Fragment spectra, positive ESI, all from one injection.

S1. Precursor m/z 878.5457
67.055 (18, C5H7+), 69.071 (7, C5H9+), 71.086 (12, C5H11+), 79.055 (23, C6H7+), 81.070 (18, C6H9+), 83.050 (5, C5H7O+), 83.086 (5, C6H11+), 85.102 (5, C6H13+), 91.055 (17, C7H7+), 93.070 (24, C7H9+), 95.050 (8, C6H7O+), 95.086 (16, C7H11+), 105.070 (15, C8H9+), 107.086 (6, C8H11+), 119.086 (9, C9H11+), 129.070 (6, C10H9+), 147.117 (13, C11H15+), 171.117 (9, C13H15+), 207.138 (13, C13H19O2+), 281.174 (44, C16H25O4+), 313.273 (37, C19H37O3+), 519.404 (100, C32H55O5+)
ID: C44H80NO16+; most likely C44H76O16 as [M+NH4]+. No structure assigned. Energy setting: 27.5.

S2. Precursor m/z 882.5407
67.055 (14, C5H7+), 71.086 (18, C5H11+), 79.055 (9, C6H7+), 81.034 (27, C5H5O+), 81.070 (18, C6H9+), 83.086 (17, C6H11+), 85.029 (18, C4H5O2+), 85.102 (11, C6H13+), 91.055 (12, C7H7+), 93.070 (8, C7H9+), 95.050 (11, C6H7O+), 95.086 (17, C7H11+), 105.070 (10, C8H9+), 119.086 (8, C9H11+), 175.112 (8, C12H15O+), 193.122 (20, C12H17O2+), 211.133 (21, C12H19O3+), 267.159 (12, C15H23O4+), 285.169 (34, C15H25O5+), 313.273 (66, C19H37O3+), 505.389 (18, C31H53O5+), 523.399 (100, C31H55O6+)
ID: C43H80NO17+; most likely C43H76O17 as [M+NH4]+. No structure assigned. Energy setting: 27.5.

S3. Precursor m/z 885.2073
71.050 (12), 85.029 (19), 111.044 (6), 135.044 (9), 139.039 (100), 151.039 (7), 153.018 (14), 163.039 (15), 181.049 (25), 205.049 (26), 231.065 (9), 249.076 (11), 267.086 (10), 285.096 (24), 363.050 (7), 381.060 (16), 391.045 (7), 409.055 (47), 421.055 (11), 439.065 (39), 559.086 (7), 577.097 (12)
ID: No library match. No formula scored well. Low-mass fragments fit 139.039 C7H7O3+, 111.044 C6H7O2+, 85.029 C4H5O2+. Energy setting: 27.5.
